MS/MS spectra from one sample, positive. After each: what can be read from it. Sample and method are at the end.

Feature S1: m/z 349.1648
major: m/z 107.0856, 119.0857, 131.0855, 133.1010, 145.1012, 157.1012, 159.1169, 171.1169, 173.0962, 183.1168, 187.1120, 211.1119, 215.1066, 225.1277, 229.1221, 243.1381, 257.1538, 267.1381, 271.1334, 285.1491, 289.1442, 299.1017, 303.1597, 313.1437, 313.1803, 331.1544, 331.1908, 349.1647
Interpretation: The ion is C19H25O6+. Confidence 0.99. Elutes at 385 s.
Peaks:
  107.0856 C8H11+
  119.0857 C9H11+
  131.0855 C10H11+
  133.1010 C10H13+
  145.1012 C11H13+
  157.1012 C12H13+ loss of C7H12O6
  159.1169 C12H15+ loss of C7H10O6
  171.1169 C13H15+ loss of C6H10O6
  173.0962 C12H13O+ loss of C7H12O5
  183.1168 C14H15+ loss of C5H10O6
  187.1120 C13H15O+ loss of C6H10O5
  211.1119 C15H15O+ loss of C4H10O5
  215.1066 C14H15O2+ loss of C5H10O4
  225.1277 C16H17O+ loss of C3H8O5
  229.1221 C15H17O2+ loss of C4H8O4
  243.1381 C16H19O2+ loss of C3H6O4
  257.1538 C17H21O2+ loss of C2H4O4
  267.1381 C18H19O2+ loss of CH6O4
  271.1334 C17H19O3+ loss of C2H6O3
  285.1491 C18H21O3+ loss of CH2O2 + H2O
  289.1442 C17H21O4+ loss of C2H4O2
  303.1597 C18H23O4+ loss of CH2O2
  313.1437 C19H21O4+ loss of 2 H2O
  331.1544 C19H23O5+ loss of H2O
  349.1647 C19H25O6+ precursor

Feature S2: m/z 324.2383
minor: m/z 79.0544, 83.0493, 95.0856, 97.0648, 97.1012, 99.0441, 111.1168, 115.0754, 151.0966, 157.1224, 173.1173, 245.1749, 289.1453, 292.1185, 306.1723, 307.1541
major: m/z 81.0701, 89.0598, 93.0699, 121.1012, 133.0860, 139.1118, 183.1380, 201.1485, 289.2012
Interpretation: C15H34NO6+; most likely C15H30O6 as [M+NH4]+. No structure assigned. Class: Fatty Acyls. Confidence 1.00. Elutes at 387 s.
Possible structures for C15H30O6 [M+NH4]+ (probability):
  0.07 O=C(CCCCCCCCO)OCCOCCOCCO (in silico)
  0.03 O=C(O)CCCCCCCCOCCOCCOCCO (in silico)
  0.90 not listed
Peaks:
  79.0544 C6H7+
  81.0701 C6H9+
  89.0598 C4H9O2+
  93.0699 C7H9+
  95.0856 C7H11+
  97.0648 C6H9O+
  97.1012 C7H13+
  99.0441 C5H7O2+
  111.1168 C8H15+
  115.0754 C6H11O2+
  121.1012 C9H13+
  133.0860 C6H13O3+ loss of C9H21NO3
  139.1118 C9H15O+ loss of C6H19NO5
  151.0966 C6H15O4+ loss of C9H19NO2
  157.1224 C9H17O2+ loss of C6H17NO4
  245.1749 C13H25O4+ loss of C2H9NO2
  289.2012 C15H29O5+ loss of H2O + NH3

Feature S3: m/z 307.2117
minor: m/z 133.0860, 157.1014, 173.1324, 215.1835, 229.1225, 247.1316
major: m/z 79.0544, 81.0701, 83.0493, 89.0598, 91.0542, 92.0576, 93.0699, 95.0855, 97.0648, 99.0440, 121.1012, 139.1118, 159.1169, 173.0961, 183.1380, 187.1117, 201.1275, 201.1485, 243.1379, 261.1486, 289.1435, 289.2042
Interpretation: C15H31O6+; most likely C15H30O6 as [M+H]+. No structure assigned. Class: Fatty Acyls. Confidence 0.97. Elutes at 388 s.
Possible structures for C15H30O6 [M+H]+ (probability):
  0.10 O=C(CCCCCCCCO)OCCOCCOCCO (in silico)
  0.90 not listed
Peaks:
  79.0544 C6H7+
  81.0701 C6H9+
  83.0493 C5H7O+
  89.0598 C4H9O2+
  91.0542 C7H7+
  93.0699 C7H9+
  95.0855 C7H11+
  97.0648 C6H9O+
  99.0440 C5H7O2+
  121.1012 C9H13+ loss of C6H18O6
  133.0860 C6H13O3+ loss of C9H18O3
  139.1118 C9H15O+ loss of C6H16O5
  157.1014 C12H13+ loss of C3H18O6
  159.1169 C12H15+ loss of C3H16O6
  173.1324 C13H17+ loss of C2H14O6
  201.1485 C11H21O3+ loss of C4H10O3

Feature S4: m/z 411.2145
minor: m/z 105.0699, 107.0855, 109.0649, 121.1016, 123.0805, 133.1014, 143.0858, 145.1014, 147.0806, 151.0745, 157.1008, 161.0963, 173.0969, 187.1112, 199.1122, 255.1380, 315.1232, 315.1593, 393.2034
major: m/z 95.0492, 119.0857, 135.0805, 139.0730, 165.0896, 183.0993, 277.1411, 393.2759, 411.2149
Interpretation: Ion formula probably C23H32NaO5+. Confidence 0.85. Elutes at 388 s.
Peaks:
  95.0492 C6H7O+
  105.0699 C8H9+
  107.0855 C8H11+
  109.0649 C7H9O+
  119.0857 C9H11+
  121.1016 C9H13+
  123.0805 C8H11O+
  133.1014 C10H13+
  135.0805 C9H11O+
  139.0730 C6H12NaO2+
  143.0858 C11H11+
  145.1014 C11H13+
  147.0806 C10H11O+
  151.0745 C9H11O2+
  157.1008 C12H13+
  161.0963 C11H13O+
  165.0896 C8H14NaO2+
  173.0969 C12H13O+
  183.0993 C8H16NaO3+
  187.1112 C13H15O+
  199.1122 C14H15O+
  255.1380 C17H19O2+ loss of C6H13NaO3
  277.1411 C14H22NaO4+ loss of C9H10O
  315.1593 C19H23O4+ loss of C4H9NaO
  393.2034 C23H30NaO4+ loss of H2O
  411.2149 C23H32NaO5+ precursor

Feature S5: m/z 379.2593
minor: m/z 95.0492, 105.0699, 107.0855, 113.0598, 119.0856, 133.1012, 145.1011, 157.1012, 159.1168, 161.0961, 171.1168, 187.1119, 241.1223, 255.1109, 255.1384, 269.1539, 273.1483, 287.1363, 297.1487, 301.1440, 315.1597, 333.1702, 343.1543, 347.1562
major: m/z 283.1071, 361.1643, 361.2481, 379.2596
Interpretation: Ion formula probably C21H35N2O4+. A better scan would help confirm this. Confidence 0.80. Elutes at 389 s.
Peaks:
  95.0492 C6H7O+
  105.0699 C8H9+
  107.0855 C8H11+
  113.0598 C6H9O2+
  119.0856 C9H11+
  133.1012 C10H13+
  145.1011 C11H13+
  157.1012 C12H13+
  159.1168 C12H15+
  161.0961 C11H13O+
  171.1168 C13H15+
  187.1119 C13H15O+ loss of C8H20N2O3
  269.1539 C18H21O2+ loss of C3H14N2O2
  361.2481 C21H33N2O3+ loss of H2O
  379.2596 C21H35N2O4+ precursor

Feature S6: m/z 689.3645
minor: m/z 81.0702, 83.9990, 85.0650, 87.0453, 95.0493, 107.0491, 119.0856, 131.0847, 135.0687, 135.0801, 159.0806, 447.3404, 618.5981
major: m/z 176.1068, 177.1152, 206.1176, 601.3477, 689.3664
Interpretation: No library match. No formula scored well. Low-mass fragments fit 135.0801 C9H11O+, 119.0856 C9H11+, 107.0491 C7H7O+, 95.0493 C6H7O+, 85.0650 C5H9O+, 81.0702 C6H9+. Elutes at 389 s.

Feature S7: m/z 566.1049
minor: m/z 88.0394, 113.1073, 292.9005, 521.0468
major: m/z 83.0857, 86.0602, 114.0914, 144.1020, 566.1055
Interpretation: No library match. No formula scored well. Low-mass fragments fit 144.1020 C7H14NO2+, 114.0914 C6H12NO+, 86.0602 C4H8NO+, 83.0857 C6H11+. Elutes at 390 s.

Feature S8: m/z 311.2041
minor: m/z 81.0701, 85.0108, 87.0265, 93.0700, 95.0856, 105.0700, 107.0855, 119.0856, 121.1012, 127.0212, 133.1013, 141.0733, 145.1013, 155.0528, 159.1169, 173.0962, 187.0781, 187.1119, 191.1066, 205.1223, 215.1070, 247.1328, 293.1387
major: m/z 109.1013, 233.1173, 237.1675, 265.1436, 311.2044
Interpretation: Ion formula probably C17H28NO4+. The selected precursor is its M+1 isotope peak. Confidence 0.68. Elutes at 391 s.

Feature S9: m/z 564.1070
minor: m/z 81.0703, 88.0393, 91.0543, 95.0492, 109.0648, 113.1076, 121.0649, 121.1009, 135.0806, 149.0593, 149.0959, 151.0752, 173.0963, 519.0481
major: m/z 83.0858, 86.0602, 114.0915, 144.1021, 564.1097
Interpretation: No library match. No formula scored well. Low-mass fragments fit 144.1021 C7H14NO2+, 114.0915 C6H12NO+, 86.0602 C4H8NO+, 83.0858 C6H11+. Elutes at 391 s.

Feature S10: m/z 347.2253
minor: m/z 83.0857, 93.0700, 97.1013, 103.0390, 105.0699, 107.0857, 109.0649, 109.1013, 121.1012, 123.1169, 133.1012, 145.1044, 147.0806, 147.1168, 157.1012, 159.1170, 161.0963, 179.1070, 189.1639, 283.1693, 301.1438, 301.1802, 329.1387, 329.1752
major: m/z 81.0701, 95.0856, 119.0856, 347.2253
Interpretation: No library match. Tentative formulas, best first: C18H35O4S+, score 0.42. Low-mass fragments fit 159.1170 C12H15+, 157.1012 C12H13+, 147.1168 C11H15+, 133.1012 C10H13+, 123.1169 C9H15+, 121.1012 C9H13+, 119.0856 C9H11+, 109.1013 C8H13+, 109.0649 C7H9O+, 107.0857 C8H11+, 105.0699 C8H9+, 103.0390 C4H7O3+, 97.1013 C7H13+, 95.0856 C7H11+, 93.0700 C7H9+, 83.0857 C6H11+, 81.0701 C6H9+. Elutes at 391 s.

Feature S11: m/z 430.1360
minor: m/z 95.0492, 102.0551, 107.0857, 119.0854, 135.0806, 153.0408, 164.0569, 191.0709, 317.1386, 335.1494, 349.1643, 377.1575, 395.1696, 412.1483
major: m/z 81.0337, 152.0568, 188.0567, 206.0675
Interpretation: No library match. Tentative formulas, best first: C19H28NO6S2+, score 0.22. Low-mass fragments fit 81.0337 C5H5O+. Elutes at 391 s.

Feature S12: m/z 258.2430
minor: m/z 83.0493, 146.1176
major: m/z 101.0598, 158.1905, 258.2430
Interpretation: C15H32NO2+; most likely C15H32NO2 as [M]+. No structure assigned. Confidence 0.81. Elutes at 392 s.
Possible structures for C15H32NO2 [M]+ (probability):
  0.20 CCCCCCCC[N+](C)(C)CCCCC(=O)O (in silico)
  0.80 not listed
Peaks:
  83.0493 C5H7O+ loss of C10H25NO
  101.0598 C5H9O2+ loss of C10H23N
  146.1176 C7H16NO2+ loss of C8H16
  158.1905 C10H24N+ loss of C5H8O2
  258.2430 C15H32NO2+ precursor

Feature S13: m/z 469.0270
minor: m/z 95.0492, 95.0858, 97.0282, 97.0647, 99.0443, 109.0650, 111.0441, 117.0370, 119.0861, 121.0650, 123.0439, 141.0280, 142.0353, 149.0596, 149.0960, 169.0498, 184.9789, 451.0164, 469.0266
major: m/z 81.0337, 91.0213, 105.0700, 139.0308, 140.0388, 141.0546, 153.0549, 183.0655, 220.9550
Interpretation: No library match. No formula scored well. Low-mass fragments fit 169.0498 C8H9O4+, 153.0549 C8H9O3+, 141.0546 C7H9O3+, 123.0439 C7H7O2+, 119.0861 C9H11+, 111.0441 C6H7O2+, 109.0650 C7H9O+, 105.0700 C8H9+, 99.0443 C5H7O2+, 97.0647 C6H9O+, 97.0282 C5H5O2+, 95.0858 C7H11+, 95.0492 C6H7O+, 81.0337 C5H5O+. Elutes at 398 s.

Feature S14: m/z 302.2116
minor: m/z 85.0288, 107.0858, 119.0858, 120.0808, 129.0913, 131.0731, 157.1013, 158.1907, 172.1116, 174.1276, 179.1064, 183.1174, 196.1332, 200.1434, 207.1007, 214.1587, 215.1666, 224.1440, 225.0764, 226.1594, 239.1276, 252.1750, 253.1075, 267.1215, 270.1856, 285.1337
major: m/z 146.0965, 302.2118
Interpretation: C19H28NO2+; most likely C19H27NO2 as [M+H]+. No structure assigned. Confidence 0.80. Elutes at 399 s.
Peaks:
  85.0288 C4H5O2+
  107.0858 C8H11+ loss of C11H17NO2
  119.0858 C9H11+ loss of C10H17NO2
  120.0808 C8H10N+ loss of C11H18O2
  129.0913 C7H13O2+ loss of C12H15N
  146.0965 C10H12N+ loss of C9H16O2
  157.1013 C12H13+ loss of C7H15NO2
  172.1116 C12H14N+ loss of C7H14O2
  174.1276 C12H16N+ loss of C7H12O2
  179.1064 C11H15O2+ loss of C8H13N
  183.1174 C14H15+ loss of C5H13NO2
  196.1332 C11H18NO2+ loss of C8H10
  200.1434 C14H18N+ loss of C5H10O2
  214.1587 C15H20N+ loss of C4H8O2
  224.1440 C16H18N+ loss of C3H10O2
  226.1594 C16H20N+ loss of C3H8O2
  252.1750 C18H22N+ loss of CH6O2
  270.1856 C18H24NO+ loss of CH4O
  302.2118 C19H28NO2+ precursor

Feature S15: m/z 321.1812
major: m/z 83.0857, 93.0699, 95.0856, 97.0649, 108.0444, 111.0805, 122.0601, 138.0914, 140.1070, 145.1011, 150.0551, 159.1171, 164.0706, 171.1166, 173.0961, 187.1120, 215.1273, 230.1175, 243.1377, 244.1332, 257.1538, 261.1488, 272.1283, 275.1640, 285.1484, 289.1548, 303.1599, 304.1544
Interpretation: C17H25N2O4+; most likely C17H24N2O4 as [M+H]+. No structure assigned. Confidence 0.85. Elutes at 403 s.
Peaks:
  83.0857 C6H11+
  93.0699 C7H9+
  95.0856 C7H11+
  97.0649 C6H9O+
  108.0444 C6H6NO+
  111.0805 C7H11O+
  122.0601 C7H8NO+ loss of C10H17NO3
  138.0914 C8H12NO+ loss of C9H13NO3
  140.1070 C8H14NO+ loss of C9H11NO3
  145.1011 C11H13+ loss of C6H12N2O4
  150.0551 C8H8NO2+ loss of C9H17NO2
  159.1171 C12H15+ loss of C5H10N2O4
  164.0706 C9H10NO2+ loss of C8H15NO2
  171.1166 C13H15+ loss of C4H10N2O4
  173.0961 C12H13O+ loss of C5H12N2O3
  187.1120 C13H15O+ loss of C4H10N2O3
  215.1273 C11H19O4+ loss of C6H6N2
  230.1175 C14H16NO2+ loss of C3H9NO2
  243.1377 C16H19O2+ loss of CH6N2O2
  244.1332 C15H18NO2+ loss of C2H7NO2
  261.1488 C16H21O3+ loss of CH4N2O
  272.1283 C16H18NO3+ loss of CH7NO
  289.1548 C16H21N2O3+ loss of CH4O
  304.1544 C17H22NO4+ loss of NH3

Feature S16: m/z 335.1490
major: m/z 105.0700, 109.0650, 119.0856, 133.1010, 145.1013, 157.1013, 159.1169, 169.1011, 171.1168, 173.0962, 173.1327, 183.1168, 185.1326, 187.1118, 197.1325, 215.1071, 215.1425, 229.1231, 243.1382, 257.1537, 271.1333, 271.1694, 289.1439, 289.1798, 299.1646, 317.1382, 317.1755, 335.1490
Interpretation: The ion is C18H23O6+. Confidence 0.99. Elutes at 408 s.
Peaks:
  105.0700 C8H9+
  109.0650 C7H9O+
  119.0856 C9H11+
  133.1010 C10H13+
  145.1013 C11H13+ loss of C7H10O6
  157.1013 C12H13+ loss of C6H10O6
  159.1169 C12H15+ loss of C6H8O6
  169.1011 C13H13+ loss of C5H10O6
  171.1168 C13H15+ loss of C5H8O6
  173.0962 C12H13O+ loss of C6H10O5
  173.1327 C13H17+ loss of C5H6O6
  183.1168 C14H15+ loss of C4H8O6
  185.1326 C14H17+ loss of C4H6O6
  187.1118 C13H15O+ loss of C5H8O5
  197.1325 C15H17+ loss of C3H6O6
  215.1071 C14H15O2+ loss of C4H8O4
  215.1425 C15H19O+ loss of C3H4O5
  229.1231 C15H17O2+ loss of C3H6O4
  243.1382 C16H19O2+ loss of C2H4O4
  257.1537 C17H21O2+ loss of CH2O4
  271.1333 C17H19O3+ loss of CH2O2 + H2O
  289.1439 C17H21O4+ loss of CH2O2
  317.1382 C18H21O5+ loss of H2O
  335.1490 C18H23O6+ precursor

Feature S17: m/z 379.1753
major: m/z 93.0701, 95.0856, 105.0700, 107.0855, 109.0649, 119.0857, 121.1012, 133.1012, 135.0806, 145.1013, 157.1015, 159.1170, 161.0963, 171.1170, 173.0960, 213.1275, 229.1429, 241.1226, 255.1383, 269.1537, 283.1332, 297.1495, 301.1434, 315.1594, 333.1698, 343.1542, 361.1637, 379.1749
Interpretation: C20H27O7+; most likely C20H26O7 as [M+H]+. No structure assigned. A better scan would help confirm this. Confidence 0.85. Elutes at 413 s.
Possible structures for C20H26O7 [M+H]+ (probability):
  0.17 Chaparrinone, CC1=CC(=O)C(O)C2(C)C1CC1OC(=O)CC3C(C)C(O)C4(O)OCC13C42
  0.07 CC1COC2C1C13OC4OC(=O)CC45C(C(C)(C)C)CC(OC1=O)C35C2O
  0.06 CC1COC2CC34C5CC(C(C)(C)C)C36CC(=O)OC6OC4(C(=O)O5)C12O
  0.03 CC1CC(C)(O)C(=O)C2CC3C(O)C4(C)OC25C(C(=O)OC35CC4C)C1=O
  0.67 not listed
Peaks:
  93.0701 C7H9+
  95.0856 C7H11+
  105.0700 C8H9+
  107.0855 C8H11+
  109.0649 C7H9O+
  119.0857 C9H11+
  121.1012 C9H13+
  133.1012 C10H13+
  135.0806 C9H11O+
  145.1013 C11H13+
  157.1015 C12H13+
  159.1170 C12H15+
  161.0963 C11H13O+
  171.1170 C13H15+
  173.0960 C12H13O+
  213.1275 C15H17O+ loss of C5H10O6
  229.1429 C12H21O4+ loss of C8H6O3
  241.1226 C16H17O2+ loss of C4H10O5
  255.1383 C17H19O2+ loss of C3H8O5
  269.1537 C18H21O2+ loss of C2H6O5
  283.1332 C18H19O3+ loss of C2H8O4
  297.1495 C19H21O3+ loss of CH6O4
  301.1434 C18H21O4+ loss of C2H6O3
  315.1594 C19H23O4+ loss of CH2O2 + H2O
  333.1698 C19H25O5+ loss of CH2O2
  343.1542 C20H23O5+ loss of 2 H2O
  379.1749 C20H27O7+ precursor

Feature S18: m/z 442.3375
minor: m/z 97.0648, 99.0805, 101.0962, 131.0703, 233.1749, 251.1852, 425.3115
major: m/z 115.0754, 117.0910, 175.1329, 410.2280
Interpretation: [M+NH4]+ of C21H44O8; best candidate, uncertain: PPG (7), CC(O)COC(C)COC(C)COC(C)COC(C)COC(C)COC(C)CO. Class: Organooxygen compounds. Confidence 0.67. Elutes at 418 s.
Possible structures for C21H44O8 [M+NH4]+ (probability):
  0.67 PPG (7), CC(O)COC(C)COC(C)COC(C)COC(C)COC(C)COC(C)CO
  0.04 CC(O)COCC(C)OCC(C)OCC(C)OCC(C)OCC(C)OCC(C)O
  0.29 not listed
Peaks:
  99.0805 C6H11O+
  101.0962 C6H13O+
  115.0754 C6H11O2+
  117.0910 C6H13O2+
  175.1329 C9H19O3+
  233.1749 C12H25O4+
  425.3115 C21H45O8+ loss of NH3

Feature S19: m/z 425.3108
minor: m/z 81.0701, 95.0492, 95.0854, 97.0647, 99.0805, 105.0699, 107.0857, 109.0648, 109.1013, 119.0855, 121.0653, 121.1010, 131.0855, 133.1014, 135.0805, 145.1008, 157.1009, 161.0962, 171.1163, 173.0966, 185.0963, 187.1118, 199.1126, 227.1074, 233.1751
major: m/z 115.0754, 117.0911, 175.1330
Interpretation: [M+H]+ of C21H44O8; probably PPG (7), CC(O)COC(C)COC(C)COC(C)COC(C)COC(C)COC(C)CO or a near isomer. Class: Organooxygen compounds. Confidence 0.80. Elutes at 419 s.
Possible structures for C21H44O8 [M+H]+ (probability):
  0.29 PPG (7), CC(O)COC(C)COC(C)COC(C)COC(C)COC(C)COC(C)CO
  0.05 CC(O)COCC(C)OCC(C)OCC(C)OCC(C)OCC(C)OCC(C)O
  0.04 OCCCOCCCOCCCOCCCOCCCOCCCOCCCO
  0.62 not listed
Peaks:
  81.0701 C6H9+
  95.0492 C6H7O+
  95.0854 C7H11+
  97.0647 C6H9O+
  99.0805 C6H11O+
  105.0699 C8H9+
  107.0857 C8H11+
  109.0648 C7H9O+
  109.1013 C8H13+
  115.0754 C6H11O2+
  117.0911 C6H13O2+
  119.0855 C9H11+
  121.0653 C8H9O+
  121.1010 C9H13+
  131.0855 C10H11+
  133.1014 C10H13+
  135.0805 C9H11O+
  157.1009 C12H13+
  171.1163 C13H15+
  175.1330 C9H19O3+
  233.1751 C12H25O4+ loss of C9H20O4

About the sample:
Source given for the study: environmental samples
MS platform: Q Exactive
Material: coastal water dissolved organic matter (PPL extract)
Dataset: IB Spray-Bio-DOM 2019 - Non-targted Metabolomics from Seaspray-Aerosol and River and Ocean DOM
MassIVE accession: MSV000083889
